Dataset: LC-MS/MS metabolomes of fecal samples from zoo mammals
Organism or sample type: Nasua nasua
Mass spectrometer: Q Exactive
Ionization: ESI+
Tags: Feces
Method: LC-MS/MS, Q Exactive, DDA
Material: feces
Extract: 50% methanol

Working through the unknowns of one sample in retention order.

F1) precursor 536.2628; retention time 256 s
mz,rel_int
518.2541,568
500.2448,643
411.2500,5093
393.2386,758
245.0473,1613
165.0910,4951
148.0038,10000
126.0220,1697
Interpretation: [M+Na]+ of C26H43NO7S; probably CC(CCC(=O)NCCS(=O)(=O)O)C1CCC2C3C(O)CC4CC(=O)CCC4(C)C3CC(O)C12C or a near isomer.
Possible structures for C26H43NO7S [M+Na]+ (probability): CC(CCC(=O)NCCS(=O)(=O)O)C1CCC2C3C(O)CC4CC(=O)CCC4(C)C3CC(O)C12C 0.28; other 0.72
Annotated peaks: 126.0220 C2H8NO3S+; 165.0910 C10H13O2+; 245.0473 C10H13O5S+; 411.2500 C24H36NaO4+; 518.2541 C26H41NNaO6S+

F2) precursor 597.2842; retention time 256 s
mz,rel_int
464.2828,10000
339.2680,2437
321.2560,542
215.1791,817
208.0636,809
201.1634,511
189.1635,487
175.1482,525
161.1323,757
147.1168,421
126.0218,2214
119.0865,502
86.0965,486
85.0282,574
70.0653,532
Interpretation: Ion formula C26H49N2O9S2+; adduct and structure open.

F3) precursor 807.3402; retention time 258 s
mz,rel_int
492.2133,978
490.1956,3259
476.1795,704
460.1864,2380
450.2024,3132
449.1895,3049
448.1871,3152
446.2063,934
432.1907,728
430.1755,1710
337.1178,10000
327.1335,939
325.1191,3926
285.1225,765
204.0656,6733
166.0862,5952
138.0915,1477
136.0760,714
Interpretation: [M+H]+ of C41H50N4O13; a weak lead is C=CC1=C(C)C(Cc2[nH]c(C3c4[nH]c(Cc5[nH]c(C=O)c(C)c5CCOC5OC(CO)C(O)C(O)C5O)c(C)c4C(=O)C3C(=O)OC)c(CCC(=O)O)c2C)NC1=O or something close to it. Class: Tetrapyrroles and derivatives.
Possible structures for C41H50N4O13 [M+H]+ (probability): C=CC1=C(C)C(Cc2[nH]c(C3c4[nH]c(Cc5[nH]c(C=O)c(C)c5CCOC5OC(CO)C(O)C(O)C5O)c(C)c4C(=O)C3C(=O)OC)c(CCC(=O)O)c2C)NC1=O 0.54; other 0.46
Annotated peaks: 136.0760 C8H10NO+; 138.0915 C8H12NO+; 166.0862 C9H12NO2+; 204.0656 C11H10NO3+; 285.1225 C16H17N2O3+; 325.1191 C18H17N2O4+; 327.1335 C18H19N2O4+; 337.1178 C19H17N2O4+; 430.1755 C25H24N3O4+; 432.1907 C25H26N3O4+; 446.2063 C26H28N3O4+; 448.1871 C25H26N3O5+; 450.2024 C25H28N3O5+; 460.1864 C26H26N3O5+; 476.1795 C26H26N3O6+; 490.1956 C27H28N3O6+; 492.2133 C27H30N3O6+

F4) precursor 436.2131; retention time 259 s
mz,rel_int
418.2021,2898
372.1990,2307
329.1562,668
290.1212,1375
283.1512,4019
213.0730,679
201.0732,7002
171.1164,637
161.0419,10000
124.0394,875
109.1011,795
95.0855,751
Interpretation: Ion formula probably C23H34NO5S+. A better scan would help confirm this.
Annotated peaks: 95.0855 C7H11+; 109.1011 C8H13+; 124.0394 C6H6NO2+; 161.0419 C10H9S+; 171.1164 C13H15+; 201.0732 C13H13S+; 213.0730 C14H13S+; 283.1512 C19H23S+; 290.1212 C16H20NO2S+; 329.1562 C20H25O2S+; 372.1990 C22H30NO2S+

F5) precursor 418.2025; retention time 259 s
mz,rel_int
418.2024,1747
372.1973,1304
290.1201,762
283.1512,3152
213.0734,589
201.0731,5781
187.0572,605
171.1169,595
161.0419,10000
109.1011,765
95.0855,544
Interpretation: Ion formula probably C23H32NO4S+.
Annotated peaks: 95.0855 C7H11+; 109.1011 C8H13+; 161.0419 C10H9S+; 171.1169 C13H15+; 187.0572 C12H11S+; 201.0731 C13H13S+; 213.0734 C14H13S+; 283.1512 C19H23S+; 290.1201 C16H20NO2S+; 372.1973 C22H30NO2S+; 418.2024 C23H32NO4S+ precursor

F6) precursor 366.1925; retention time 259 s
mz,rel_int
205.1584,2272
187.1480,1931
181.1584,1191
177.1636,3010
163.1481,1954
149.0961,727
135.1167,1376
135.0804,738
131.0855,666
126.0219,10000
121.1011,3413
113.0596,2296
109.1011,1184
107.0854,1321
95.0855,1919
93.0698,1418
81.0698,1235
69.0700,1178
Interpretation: Ion formula probably C16H32NO6S+.
Annotated peaks: 69.0700 C5H9+; 81.0698 C6H9+; 93.0698 C7H9+; 95.0855 C7H11+; 107.0854 C8H11+; 109.1011 C8H13+; 113.0596 C6H9O2+; 121.1011 C9H13+; 126.0219 C2H8NO3S+; 131.0855 C10H11+; 135.0804 C9H11O+; 135.1167 C10H15+; 149.0961 C10H13O+; 163.1481 C12H19+; 177.1636 C13H21+; 181.1584 C12H21O+; 187.1480 C14H19+; 205.1584 C14H21O+

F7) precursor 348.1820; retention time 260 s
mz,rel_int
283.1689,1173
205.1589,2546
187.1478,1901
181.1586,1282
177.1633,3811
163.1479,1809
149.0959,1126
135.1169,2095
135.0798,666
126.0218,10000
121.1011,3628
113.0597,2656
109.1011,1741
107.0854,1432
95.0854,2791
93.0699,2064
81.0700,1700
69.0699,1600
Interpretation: Ion formula probably C16H30NO5S+. This ion alone may not settle the call.
Annotated peaks: 69.0699 C5H9+; 81.0700 C6H9+; 93.0699 C7H9+; 95.0854 C7H11+; 107.0854 C8H11+; 109.1011 C8H13+; 113.0597 C6H9O2+; 121.1011 C9H13+; 126.0218 C2H8NO3S+; 135.0798 C9H11O+; 135.1169 C10H15+; 149.0959 C10H13O+; 163.1479 C12H19+; 177.1633 C13H21+; 181.1586 C12H21O+; 187.1478 C14H19+; 205.1589 C14H21O+

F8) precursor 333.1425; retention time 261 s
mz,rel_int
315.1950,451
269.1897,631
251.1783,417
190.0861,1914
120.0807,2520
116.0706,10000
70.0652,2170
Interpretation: [M+H]+ of C17H20N2O5; probably CC(=O)C(=O)NC(Cc1ccccc1)C(=O)N1CCCC1C(=O)O or a near isomer.
Possible structures for C17H20N2O5 [M+H]+ (probability): CC(=O)C(=O)NC(Cc1ccccc1)C(=O)N1CCCC1C(=O)O 0.72; other 0.28
Annotated peaks: 70.0652 C4H8N+; 116.0706 C5H10NO2+; 120.0807 C8H10N+; 190.0861 C11H12NO2+

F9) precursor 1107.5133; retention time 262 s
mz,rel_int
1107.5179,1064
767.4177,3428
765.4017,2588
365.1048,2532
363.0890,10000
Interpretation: [M+Na]+ of C50H84O25; a weak lead is Capsianoside ii, C=CC(C)(CCC=C(C)CCC=C(C)CCC=C(C)COC1OC(C)C(O)C(OC2OC(COC3OC(C)C(O)C(O)C3O)C(O)C(O)C2O)C1O)OC1OC(CO)C(O)C(O)C1OC1OC(CO)C(O)C(O)C1O or something close to it.
Possible structures for C50H84O25 [M+Na]+ (probability): Capsianoside ii, C=CC(C)(CCC=C(C)CCC=C(C)CCC=C(C)COC1OC(C)C(O)C(OC2OC(COC3OC(C)C(O)C(O)C3O)C(O)C(O)C2O)C1O)OC1OC(CO)C(O)C(O)C1OC1OC(CO)C(O)C(O)C1O 0.62; C=CC(C)(CCC=C(C)CCC=C(C)CCC=C(C)COC1OC(COC2OC(C)C(O)C(O)C2O)C(OC2OC(C)C(O)C(O)C2O)C(O)C1O)OC1OC(CO)C(O)C(O)C1OC1OC(CO)C(O)C(O)C1O 0.12; C=CC(C)(CCC=C(C)CCC=C(C)CCC=C(C)COC1OC(COC2OC(C)C(O)C(O)C2O)C(OC2OC(C)C(O)C(O)C2O)C(O)C1O)OC1OC(CO)C(OC2OC(CO)C(O)C(O)C2O)C(O)C1O 0.09; C=CC(C)(CCC=C(CC)CCC=C(C)CCC=C(C)OC1OC(COC2OC(C)C(O)C(O)C2O)C(OC2OC(C)C(O)C(O)C2O)C(O)C1O)OC1OC(CO)C(OC2OC(CO)C(O)C(O)C2O)C(O)C1O 0.04; other 0.13
Annotated peaks: 363.0890 C12H20NaO11+; 365.1048 C12H22NaO11+; 1107.5179 C50H84NaO25+ precursor

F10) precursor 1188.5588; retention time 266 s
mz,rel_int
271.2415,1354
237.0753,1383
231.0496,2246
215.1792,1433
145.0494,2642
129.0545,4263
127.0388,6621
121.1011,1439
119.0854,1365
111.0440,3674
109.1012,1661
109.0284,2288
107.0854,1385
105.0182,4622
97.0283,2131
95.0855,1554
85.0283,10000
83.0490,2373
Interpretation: C53H90NO28+; most likely C53H86O28 as [M+NH4]+. No structure assigned.
Annotated peaks: 83.0490 C5H7O+; 85.0283 C4H5O2+; 95.0855 C7H11+; 97.0283 C5H5O2+; 105.0182 C3H5O4+; 107.0854 C8H11+; 109.0284 C6H5O2+; 109.1012 C8H13+; 111.0440 C6H7O2+; 119.0854 C9H11+; 121.1011 C9H13+; 127.0388 C6H7O3+; 129.0545 C6H9O3+; 145.0494 C6H9O4+; 215.1792 C16H23+; 231.0496 C9H11O7+; 237.0753 C12H13O5+; 271.2415 C20H31+

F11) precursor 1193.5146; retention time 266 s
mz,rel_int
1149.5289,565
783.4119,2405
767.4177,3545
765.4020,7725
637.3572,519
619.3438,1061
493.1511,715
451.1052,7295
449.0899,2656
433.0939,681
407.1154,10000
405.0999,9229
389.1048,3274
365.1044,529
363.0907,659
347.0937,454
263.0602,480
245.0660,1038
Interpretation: C53H86NaO28+; most likely C53H86O28 as [M+Na]+. No structure assigned. This ion alone may not settle the call.
Annotated peaks: 245.0660 C10H13O7+; 263.0602 C6H15O11+; 347.0937 C12H20NaO10+; 365.1044 C12H22NaO11+; 389.1048 C14H22NaO11+; 405.0999 C14H22NaO12+; 407.1154 C14H24NaO12+; 433.0939 C15H22NaO13+; 449.0899 C15H22NaO14+; 451.1052 C15H24NaO14+; 783.4119 C38H64NaO15+; 1149.5289 C52H86NaO26+

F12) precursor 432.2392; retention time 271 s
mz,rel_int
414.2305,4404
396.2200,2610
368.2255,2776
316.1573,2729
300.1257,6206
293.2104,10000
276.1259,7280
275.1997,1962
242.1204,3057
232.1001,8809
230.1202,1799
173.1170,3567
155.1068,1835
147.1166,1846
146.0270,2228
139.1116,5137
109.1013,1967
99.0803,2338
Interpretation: C21H38NO6S+; most likely C21H37NO6S as [M+H]+. No structure assigned.
Annotated peaks: 99.0803 C6H11O+; 109.1013 C8H13+; 139.1116 C9H15O+; 146.0270 C5H8NO2S+; 147.1166 C11H15+; 155.1068 C9H15O2+; 173.1170 C9H17O3+; 230.1202 C11H20NO2S+; 232.1001 C10H18NO3S+; 242.1204 C12H20NO2S+; 275.1997 C18H27O2+; 276.1259 C12H22NO4S+; 293.2104 C18H29O3+; 300.1257 C14H22NO4S+; 316.1573 C15H26NO4S+; 368.2255 C20H34NO3S+; 396.2200 C21H34NO4S+; 414.2305 C21H36NO5S+

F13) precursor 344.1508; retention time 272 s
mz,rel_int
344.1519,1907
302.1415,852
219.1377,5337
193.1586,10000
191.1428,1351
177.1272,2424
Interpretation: Ion formula probably C16H26NO5S+.
Annotated peaks: 177.1272 C12H17O+; 191.1428 C13H19O+; 193.1586 C13H21O+; 219.1377 C14H19O2+; 302.1415 C14H24NO4S+; 344.1519 C16H26NO5S+ precursor

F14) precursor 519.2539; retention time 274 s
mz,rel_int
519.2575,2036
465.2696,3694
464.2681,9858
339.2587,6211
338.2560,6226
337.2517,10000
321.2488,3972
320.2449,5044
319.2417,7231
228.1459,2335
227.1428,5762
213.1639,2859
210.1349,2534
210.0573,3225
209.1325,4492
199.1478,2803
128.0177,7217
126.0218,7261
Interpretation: No formula scored well. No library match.

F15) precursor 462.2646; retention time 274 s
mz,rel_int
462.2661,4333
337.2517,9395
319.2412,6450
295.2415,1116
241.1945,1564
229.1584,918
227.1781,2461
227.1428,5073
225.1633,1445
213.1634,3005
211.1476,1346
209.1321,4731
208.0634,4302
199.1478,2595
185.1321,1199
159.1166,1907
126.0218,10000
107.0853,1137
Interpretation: Ion formula probably C26H40NO4S+. Possibly formed in the source.
Annotated peaks: 107.0853 C8H11+; 126.0218 C2H8NO3S+; 159.1166 C12H15+; 185.1321 C14H17+; 199.1478 C15H19+; 208.0634 C7H14NO4S+; 209.1321 C16H17+; 211.1476 C16H19+; 213.1634 C16H21+; 225.1633 C17H21+; 227.1428 C16H19O+; 229.1584 C16H21O+; 241.1945 C18H25+; 295.2415 C22H31+; 319.2412 C24H31+; 337.2517 C24H33O+; 462.2661 C26H40NO4S+ precursor

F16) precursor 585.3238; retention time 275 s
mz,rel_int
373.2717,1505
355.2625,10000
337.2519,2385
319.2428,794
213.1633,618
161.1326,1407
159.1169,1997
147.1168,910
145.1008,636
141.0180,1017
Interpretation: C30H49O11+; most likely C30H48O11 as [M+H]+. No structure assigned.
Possible structures for C30H48O11 [M+H]+ (probability): hyocholate 6-O-(beta-glucuronate), CC(CCC(=O)O)C1CCC2C3C(O)C(OC4OC(C(=O)O)C(O)C(O)C4O)C4CC(O)CCC4(C)C3CCC12C 0.08; CC(CCC(=O)O)C1CCC2C3C(OC4OC(C(=O)O)C(O)C(O)C4O)C(O)C4CC(O)CCC4(C)C3CCC12C 0.06; other 0.86
Annotated peaks: 141.0180 C6H5O4+; 145.1008 C11H13+; 147.1168 C11H15+; 159.1169 C12H15+; 161.1326 C12H17+; 213.1633 C16H21+; 319.2428 C24H31+; 355.2625 C24H35O2+

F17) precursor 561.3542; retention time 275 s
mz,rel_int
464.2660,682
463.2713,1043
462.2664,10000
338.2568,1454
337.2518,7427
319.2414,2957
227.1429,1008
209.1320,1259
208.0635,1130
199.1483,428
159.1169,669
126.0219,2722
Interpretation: C28H53N2O7S+; most likely C28H49NO7S as [M+NH4]+. No structure assigned.
Annotated peaks: 126.0219 C2H8NO3S+; 159.1169 C12H15+; 199.1483 C15H19+; 208.0635 C7H14NO4S+; 227.1429 C16H19O+; 319.2414 C16H35N2O2S+; 337.2518 C16H37N2O3S+; 462.2664 C26H40NO4S+; 464.2660 C22H42NO7S+

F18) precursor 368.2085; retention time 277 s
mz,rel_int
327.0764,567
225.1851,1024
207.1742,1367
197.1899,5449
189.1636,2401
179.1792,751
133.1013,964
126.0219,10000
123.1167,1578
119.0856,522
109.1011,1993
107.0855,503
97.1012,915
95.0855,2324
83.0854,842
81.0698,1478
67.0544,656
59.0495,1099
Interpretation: C16H34NO6S+; most likely C16H33NO6S as [M+H]+. No structure assigned.
Annotated peaks: 59.0495 C3H7O+; 67.0544 C5H7+; 81.0698 C6H9+; 83.0854 C6H11+; 95.0855 C7H11+; 97.1012 C7H13+; 107.0855 C8H11+; 109.1011 C8H13+; 119.0856 C9H11+; 123.1167 C9H15+; 126.0219 C2H8NO3S+; 133.1013 C10H13+; 179.1792 C13H23+; 189.1636 C14H21+; 197.1899 C13H25O+; 207.1742 C14H23O+; 225.1851 C14H25O2+

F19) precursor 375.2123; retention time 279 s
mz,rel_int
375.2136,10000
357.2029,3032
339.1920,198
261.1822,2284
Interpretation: C20H32NaO5+; most likely C20H32O5 as [M+Na]+. No structure assigned.
Possible structures for C20H32O5 [M+Na]+ (probability): PGI2, CCCCCC(O)C=CC1C(O)CC2OC(=CCCCC(=O)O)CC21 0.46; Prostaglandin E2, CCCCCC(O)C=CC1C(O)CC(=O)C1CC=CCCCC(=O)O 0.05; PGD2 (LMFA03010004), CCCCCC(O)C=CC1C(=O)CC(O)C1CC=CCCCC(=O)O 0.03; other 0.46
Annotated peaks: 261.1822 C15H26NaO2+; 357.2029 C20H30NaO4+; 375.2136 C20H32NaO5+ precursor

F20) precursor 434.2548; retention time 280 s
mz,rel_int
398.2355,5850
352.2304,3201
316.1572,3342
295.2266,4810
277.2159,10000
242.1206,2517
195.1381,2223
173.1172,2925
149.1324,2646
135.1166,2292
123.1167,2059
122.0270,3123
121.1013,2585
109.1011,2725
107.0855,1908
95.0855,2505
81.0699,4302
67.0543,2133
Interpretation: C21H40NO6S+; most likely C21H39NO6S as [M+H]+. No structure assigned.
Annotated peaks: 67.0543 C5H7+; 81.0699 C6H9+; 95.0855 C7H11+; 107.0855 C8H11+; 109.1011 C8H13+; 121.1013 C9H13+; 122.0270 C3H8NO2S+; 123.1167 C9H15+; 135.1166 C10H15+; 149.1324 C11H17+; 173.1172 C9H17O3+; 195.1381 C12H19O2+; 242.1206 C12H20NO2S+; 277.2159 C18H29O2+; 295.2266 C18H31O3+; 316.1572 C15H26NO4S+; 352.2304 C20H34NO2S+; 398.2355 C21H36NO4S+

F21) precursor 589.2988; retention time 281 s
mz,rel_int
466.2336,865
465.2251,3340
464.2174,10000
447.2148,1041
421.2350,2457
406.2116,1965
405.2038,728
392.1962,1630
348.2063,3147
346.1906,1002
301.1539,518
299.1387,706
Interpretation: C33H41N4O6+; most likely C33H40N4O6 as [M+H]+. No structure assigned.
Possible structures for C33H40N4O6 [M+H]+ (probability): CC=C1C(=CC2=NC(=Cc3[nH]c(CC4NC(=O)C(CC)=C4C)c(C)c3CCC(=O)O)C(CCC(=O)O)=C2C)NC(=O)C1C (in silico) 0.13; other 0.87
Annotated peaks: 299.1387 C17H19N2O3+; 301.1539 C17H21N2O3+; 346.1906 C22H24N3O+; 348.2063 C22H26N3O+; 392.1962 C23H26N3O3+; 406.2116 C24H28N3O3+; 421.2350 C25H31N3O3+•; 464.2174 C26H30N3O5+; 466.2336 C26H32N3O5+

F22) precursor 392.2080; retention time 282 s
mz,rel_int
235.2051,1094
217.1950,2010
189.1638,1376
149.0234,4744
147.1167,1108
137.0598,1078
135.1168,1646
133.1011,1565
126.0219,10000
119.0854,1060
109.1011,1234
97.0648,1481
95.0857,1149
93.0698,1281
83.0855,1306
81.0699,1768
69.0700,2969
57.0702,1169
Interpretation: A weak lead: FA 16:2;O2 amide of taurine, C18H33NO6S, [M+H]+.
Annotated peaks: 57.0702 C4H9+; 69.0700 C5H9+; 81.0699 C6H9+; 83.0855 C6H11+; 93.0698 C7H9+; 95.0857 C7H11+; 97.0648 C6H9O+; 109.1011 C8H13+; 119.0854 C9H11+; 126.0219 C2H8NO3S+; 133.1011 C10H13+; 135.1168 C10H15+; 137.0598 C8H9O2+; 147.1167 C11H15+; 149.0234 C8H5O3+; 189.1638 C14H21+; 217.1950 C16H25+; 235.2051 C16H27O+

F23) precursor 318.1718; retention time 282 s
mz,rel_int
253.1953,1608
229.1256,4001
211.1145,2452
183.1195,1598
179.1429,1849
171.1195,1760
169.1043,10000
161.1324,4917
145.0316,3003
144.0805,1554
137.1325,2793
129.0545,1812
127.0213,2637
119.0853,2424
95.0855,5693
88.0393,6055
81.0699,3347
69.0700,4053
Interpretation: C15H28NO4S+; most likely C15H27NO4S as [M+H]+. No structure assigned.
Possible structures for C15H27NO4S [M+H]+ (probability): CCCCCCC=CCC(CC(=O)O)SCC(N)C(=O)O (in silico) 0.05; CCCCCCCC1CC(SCC(N)C(=O)O)CC(=O)O1 (in silico) 0.05; other 0.90
Annotated peaks: 69.0700 C5H9+; 81.0699 C6H9+; 88.0393 C3H6NO2+; 95.0855 C7H11+; 119.0853 C9H11+; 127.0213 C6H7OS+; 129.0545 C6H9O3+; 137.1325 C10H17+; 144.0805 C10H10N+; 145.0316 C6H9O2S+; 161.1324 C12H17+; 169.1043 C10H17S+; 171.1195 C10H19S+; 179.1429 C12H19O+; 183.1195 C11H19S+; 211.1145 C12H19OS+; 229.1256 C12H21O2S+

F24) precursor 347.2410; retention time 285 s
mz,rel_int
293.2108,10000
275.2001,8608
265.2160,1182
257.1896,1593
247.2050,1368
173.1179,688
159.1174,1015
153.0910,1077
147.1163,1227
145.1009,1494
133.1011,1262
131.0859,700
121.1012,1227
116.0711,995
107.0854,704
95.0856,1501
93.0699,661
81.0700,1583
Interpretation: C18H35O6+; most likely C18H34O6 as [M+H]+. No structure assigned. Class: Fatty Acyls.
Possible structures for C18H34O6 [M+H]+ (probability): Phloionic acid, O=C(O)CCCCCCCC(O)C(O)CCCCCCCC(=O)O 0.30; other 0.70
Annotated peaks: 81.0700 C6H9+; 93.0699 C7H9+; 95.0856 C7H11+; 107.0854 C8H11+; 121.1012 C9H13+; 131.0859 C10H11+; 133.1011 C10H13+; 145.1009 C11H13+; 147.1163 C11H15+; 153.0910 C9H13O2+; 159.1174 C12H15+; 173.1179 C9H17O3+; 247.2050 C17H27O+; 257.1896 C18H25O+; 265.2160 C17H29O2+; 275.2001 C18H27O2+; 293.2108 C18H29O3+

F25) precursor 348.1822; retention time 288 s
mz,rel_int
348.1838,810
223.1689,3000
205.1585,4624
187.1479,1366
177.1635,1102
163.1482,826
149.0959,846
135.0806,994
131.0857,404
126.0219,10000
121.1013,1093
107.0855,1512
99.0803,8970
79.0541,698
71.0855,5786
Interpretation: C16H30NO5S+; most likely C16H29NO5S as [M+H]+. No structure assigned.
Annotated peaks: 71.0855 C5H11+; 79.0541 C6H7+; 99.0803 C6H11O+; 107.0855 C8H11+; 121.1013 C9H13+; 126.0219 C2H8NO3S+; 131.0857 C10H11+; 135.0806 C9H11O+; 149.0959 C10H13O+; 163.1482 C12H19+; 177.1635 C13H21+; 187.1479 C14H19+; 205.1585 C14H21O+; 223.1689 C14H23O2+; 348.1838 C16H30NO5S+ precursor
